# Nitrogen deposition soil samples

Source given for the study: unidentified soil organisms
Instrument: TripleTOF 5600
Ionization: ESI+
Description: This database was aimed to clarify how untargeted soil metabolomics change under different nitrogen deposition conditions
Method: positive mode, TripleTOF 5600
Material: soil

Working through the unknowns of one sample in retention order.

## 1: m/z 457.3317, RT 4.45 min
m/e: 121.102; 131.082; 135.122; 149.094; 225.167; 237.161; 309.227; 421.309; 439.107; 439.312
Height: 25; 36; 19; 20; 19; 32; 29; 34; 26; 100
Losses from the precursor: 2 H2O to 421.309. Tentative composition C29H45O4+. This scan alone may not settle the call.

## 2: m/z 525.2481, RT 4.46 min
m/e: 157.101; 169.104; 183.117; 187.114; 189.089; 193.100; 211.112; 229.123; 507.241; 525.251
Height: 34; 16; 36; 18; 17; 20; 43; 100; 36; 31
Losses from the precursor: H2O to 507.241. Peaks explained: 229.123 C15H17O2+, 211.112 C15H15O+. Tentative composition C30H37O8+. (p = 0.82)

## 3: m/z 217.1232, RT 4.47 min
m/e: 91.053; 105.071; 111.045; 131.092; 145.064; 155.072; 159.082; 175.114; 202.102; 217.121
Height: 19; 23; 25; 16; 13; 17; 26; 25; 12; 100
Peaks explained: 159.082 C11H11O+, 145.064 C10H9O+, 111.045 C6H7O2+, 105.071 C8H9+, 91.053 C7H7+. Tentative composition C14H17O2+. (p = 0.69)

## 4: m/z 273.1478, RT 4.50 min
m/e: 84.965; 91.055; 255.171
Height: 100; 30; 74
The ion is C15H22NaO3+. Another ion of the same compound would help confirm this.

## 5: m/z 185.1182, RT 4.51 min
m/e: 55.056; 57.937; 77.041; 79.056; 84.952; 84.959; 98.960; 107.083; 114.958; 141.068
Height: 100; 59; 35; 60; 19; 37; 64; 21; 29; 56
Fragments: 79.056 C6H7+, 55.056 C4H7+. Tentative composition C10H17O3+. Some main peaks are unassigned, so the spectrum may be mixed.

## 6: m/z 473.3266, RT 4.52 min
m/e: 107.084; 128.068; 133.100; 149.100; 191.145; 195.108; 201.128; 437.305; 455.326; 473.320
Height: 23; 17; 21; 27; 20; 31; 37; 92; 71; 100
Losses from the precursor: 2 H2O to 437.305.

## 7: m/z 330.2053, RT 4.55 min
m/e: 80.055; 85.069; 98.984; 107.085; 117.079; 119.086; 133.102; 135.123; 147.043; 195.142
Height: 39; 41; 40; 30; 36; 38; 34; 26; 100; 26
Fragments with one fitting formula: 133.102 C10H13+.

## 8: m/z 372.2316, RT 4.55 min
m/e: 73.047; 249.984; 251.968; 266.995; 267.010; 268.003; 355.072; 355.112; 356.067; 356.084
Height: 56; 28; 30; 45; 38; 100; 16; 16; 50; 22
No annotation.

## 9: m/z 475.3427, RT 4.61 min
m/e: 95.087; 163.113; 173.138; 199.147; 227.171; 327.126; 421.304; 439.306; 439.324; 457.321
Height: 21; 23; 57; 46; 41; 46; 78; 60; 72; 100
Losses from the precursor: 2 H2O to 439.324. Peaks explained: 439.324 C29H43O3+, 199.147 C15H19+. Tentative composition C29H47O5+. Some main peaks are unassigned, so the spectrum may be mixed.

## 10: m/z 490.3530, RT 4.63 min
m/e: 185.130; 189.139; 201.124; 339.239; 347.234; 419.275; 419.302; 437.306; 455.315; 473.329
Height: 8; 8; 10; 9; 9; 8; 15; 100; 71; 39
Losses from the precursor: NH3 to 473.329, H2O + NH3 to 455.315. Assigned ions: 455.315 C29H43O4+, 437.306 C29H41O3+. Tentative composition C29H48NO5+. (p = 0.84)

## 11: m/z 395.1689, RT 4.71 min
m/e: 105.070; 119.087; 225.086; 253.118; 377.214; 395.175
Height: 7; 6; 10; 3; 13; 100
Tentative composition C18H28NaO8+. Another ion of the same compound would help confirm this.

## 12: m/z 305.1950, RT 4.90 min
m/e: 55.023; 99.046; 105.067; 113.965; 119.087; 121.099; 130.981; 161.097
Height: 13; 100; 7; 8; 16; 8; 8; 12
Tentative composition C15H29O6+. This scan alone may not settle the call.

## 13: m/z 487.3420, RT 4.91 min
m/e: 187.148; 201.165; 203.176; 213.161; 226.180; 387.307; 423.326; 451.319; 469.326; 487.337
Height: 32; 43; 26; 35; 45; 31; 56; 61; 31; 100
Losses from the precursor: 2 H2O to 451.319, CH2O2 + H2O to 423.326.

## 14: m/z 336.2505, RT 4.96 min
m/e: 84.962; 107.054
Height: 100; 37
Tentative composition C18H35NNaO3+. Another ion of the same compound would help confirm this.

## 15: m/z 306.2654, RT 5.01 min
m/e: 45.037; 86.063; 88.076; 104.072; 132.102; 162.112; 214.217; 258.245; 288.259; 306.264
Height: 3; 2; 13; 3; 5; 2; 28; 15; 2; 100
Assigned ions: 258.245 C15H32NO2+, 214.217 C13H28NO+, 88.076 C4H10NO+. Tentative composition C16H36NO4+. (p = 0.89).
Possible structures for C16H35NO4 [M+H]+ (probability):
  3-[decyl(2,3-dihydroxypropyl)amino]propane-1,2-diol, CCCCCCCCCCN(CC(O)CO)CC(O)CO, p=0.09
  CCCCCCCCCC[N+]([O-])(CCO)CCOCCO (in silico), p=0.06
  something else, p=0.85
